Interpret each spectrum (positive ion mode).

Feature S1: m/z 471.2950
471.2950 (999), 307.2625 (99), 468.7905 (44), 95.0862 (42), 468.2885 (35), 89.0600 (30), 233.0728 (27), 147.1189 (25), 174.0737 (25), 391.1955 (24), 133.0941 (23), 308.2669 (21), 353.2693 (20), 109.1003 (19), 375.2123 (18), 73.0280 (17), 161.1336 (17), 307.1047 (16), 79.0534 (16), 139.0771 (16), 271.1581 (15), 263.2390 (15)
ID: Best ion formula, uncertain: C25H43O8+. This scan alone may not settle the call. Elutes at 8.0 min.

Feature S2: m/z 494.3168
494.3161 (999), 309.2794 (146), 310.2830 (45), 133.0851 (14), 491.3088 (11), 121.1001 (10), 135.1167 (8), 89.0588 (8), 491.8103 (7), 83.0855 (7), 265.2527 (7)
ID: Small ions: 135.1167 C10H15+. Elutes at 8.3 min.

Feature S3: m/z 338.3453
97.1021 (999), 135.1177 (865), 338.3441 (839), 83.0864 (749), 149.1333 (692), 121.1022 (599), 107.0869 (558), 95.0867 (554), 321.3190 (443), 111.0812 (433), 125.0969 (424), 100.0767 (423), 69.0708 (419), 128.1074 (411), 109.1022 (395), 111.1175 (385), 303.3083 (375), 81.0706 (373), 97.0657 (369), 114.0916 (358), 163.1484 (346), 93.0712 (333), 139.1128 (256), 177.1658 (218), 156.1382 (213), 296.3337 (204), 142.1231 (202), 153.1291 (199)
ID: Neutral losses: H2O + NH3 to 303.3083, C2H2O to 296.3337. Elutes at 9.3 min.

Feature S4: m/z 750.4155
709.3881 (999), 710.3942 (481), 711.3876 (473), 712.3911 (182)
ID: Tentative formulas, best first: C50H56NO5+ (74% of fragment height). Elutes at 10.0 min.

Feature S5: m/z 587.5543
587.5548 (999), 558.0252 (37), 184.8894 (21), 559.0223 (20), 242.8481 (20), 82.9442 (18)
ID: Likely inorganic or metal-containing ion. Estimated probability 0.80. Elutes at 10.4 min.

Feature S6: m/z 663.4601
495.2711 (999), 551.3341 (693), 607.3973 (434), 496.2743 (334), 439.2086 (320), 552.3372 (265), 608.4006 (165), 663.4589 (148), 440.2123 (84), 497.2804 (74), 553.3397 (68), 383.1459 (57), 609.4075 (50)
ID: Tentative formulas, best first: C35H68O9P+ (57% of fragment height). If right, neutral C35H67O9P, [M+H]+. If C35H68O9P+: peaks explained: 607.3973 C31H60O9P+, 551.3341 C27H52O9P+, 495.2711 C23H44O9P+, 439.2086 C19H36O9P+, 383.1459 C15H28O9P+. Elutes at 11.1 min.

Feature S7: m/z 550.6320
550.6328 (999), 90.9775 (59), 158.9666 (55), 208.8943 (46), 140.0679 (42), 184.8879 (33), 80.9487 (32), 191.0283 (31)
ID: Likely inorganic or metal-containing ion. Estimated probability 0.65. Elutes at 11.5 min.

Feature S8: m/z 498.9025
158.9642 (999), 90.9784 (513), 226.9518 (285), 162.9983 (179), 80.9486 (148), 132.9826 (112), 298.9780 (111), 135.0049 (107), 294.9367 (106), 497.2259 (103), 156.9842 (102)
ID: Reads as salt cluster ion (C7H3O10F6Na6+). Estimated probability 0.96. Elutes at 11.6 min.

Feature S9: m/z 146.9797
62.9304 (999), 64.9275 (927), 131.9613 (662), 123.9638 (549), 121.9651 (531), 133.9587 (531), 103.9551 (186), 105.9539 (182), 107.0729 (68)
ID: Likely inorganic or metal-containing ion. Estimated probability 0.80. Elutes at 12.2 min.

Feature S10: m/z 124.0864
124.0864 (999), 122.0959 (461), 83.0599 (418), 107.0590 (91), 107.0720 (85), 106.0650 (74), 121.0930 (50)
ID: Best ion formula, uncertain: C6H10N3+. Elutes at 12.2 min.

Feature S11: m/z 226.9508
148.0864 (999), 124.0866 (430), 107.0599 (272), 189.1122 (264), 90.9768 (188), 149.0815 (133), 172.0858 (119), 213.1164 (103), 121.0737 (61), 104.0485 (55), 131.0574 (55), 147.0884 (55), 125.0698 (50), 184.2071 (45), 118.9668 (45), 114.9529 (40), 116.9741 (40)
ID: Reads as salt cluster ion (C3H3O6Na4+). This scan alone may not settle the call. Estimated probability 0.95. Elutes at 12.2 min.

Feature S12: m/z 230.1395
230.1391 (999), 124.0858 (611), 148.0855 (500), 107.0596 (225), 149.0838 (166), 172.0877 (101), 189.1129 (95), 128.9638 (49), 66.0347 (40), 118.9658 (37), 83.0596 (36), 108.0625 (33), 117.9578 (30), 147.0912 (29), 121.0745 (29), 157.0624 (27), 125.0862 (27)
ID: Small ions: 107.0596 C6H7N2+, 83.0596 C4H7N2+. Elutes at 12.2 min.

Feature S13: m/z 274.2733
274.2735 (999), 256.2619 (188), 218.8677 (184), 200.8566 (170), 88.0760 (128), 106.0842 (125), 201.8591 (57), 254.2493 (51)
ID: The ion is C16H36NO2+. Elutes at 12.2 min.

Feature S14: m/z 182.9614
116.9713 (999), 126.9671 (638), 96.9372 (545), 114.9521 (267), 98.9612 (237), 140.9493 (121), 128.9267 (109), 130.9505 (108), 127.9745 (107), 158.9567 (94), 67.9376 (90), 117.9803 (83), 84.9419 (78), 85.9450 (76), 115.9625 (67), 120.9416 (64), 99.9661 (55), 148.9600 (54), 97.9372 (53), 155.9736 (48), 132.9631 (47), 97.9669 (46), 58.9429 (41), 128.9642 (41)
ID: Likely inorganic or metal-containing ion. Estimated probability 0.80. Elutes at 12.2 min.

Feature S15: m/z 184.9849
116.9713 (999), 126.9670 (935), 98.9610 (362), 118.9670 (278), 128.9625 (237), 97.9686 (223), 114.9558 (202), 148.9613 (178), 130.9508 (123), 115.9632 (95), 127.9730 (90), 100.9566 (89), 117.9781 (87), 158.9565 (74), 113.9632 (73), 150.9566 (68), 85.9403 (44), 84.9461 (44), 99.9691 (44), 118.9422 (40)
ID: Likely inorganic or metal-containing ion. Estimated probability 0.80. Elutes at 12.3 min.

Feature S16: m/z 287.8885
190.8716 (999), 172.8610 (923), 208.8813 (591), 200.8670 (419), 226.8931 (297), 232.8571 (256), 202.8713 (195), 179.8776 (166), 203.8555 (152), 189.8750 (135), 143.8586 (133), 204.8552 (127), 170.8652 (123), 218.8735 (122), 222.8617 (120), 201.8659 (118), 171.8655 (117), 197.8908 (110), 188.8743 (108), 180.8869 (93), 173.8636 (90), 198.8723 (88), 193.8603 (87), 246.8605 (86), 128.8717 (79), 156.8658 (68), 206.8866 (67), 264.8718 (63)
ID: Likely inorganic or metal-containing ion. Estimated probability 0.80. Elutes at 12.3 min.

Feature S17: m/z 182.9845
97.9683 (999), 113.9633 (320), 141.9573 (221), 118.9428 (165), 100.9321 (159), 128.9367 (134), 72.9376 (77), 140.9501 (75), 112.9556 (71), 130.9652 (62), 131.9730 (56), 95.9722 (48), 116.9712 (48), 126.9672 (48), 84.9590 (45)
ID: Likely inorganic or metal-containing ion. Estimated probability 0.80. Elutes at 12.4 min.

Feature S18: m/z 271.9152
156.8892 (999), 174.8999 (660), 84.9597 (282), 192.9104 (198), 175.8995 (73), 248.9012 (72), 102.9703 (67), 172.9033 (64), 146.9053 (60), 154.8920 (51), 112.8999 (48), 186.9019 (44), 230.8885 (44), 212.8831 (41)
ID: Likely inorganic or metal-containing ion. Estimated probability 0.80. Elutes at 12.5 min.

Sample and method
Source given for the study: Marine Sediment
Mass spectrometer: impact
Extract: 50% methanol
Material: marine reef sediment
Method: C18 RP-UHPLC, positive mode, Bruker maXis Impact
Dataset: SEED Sediment Samples Dec 2018
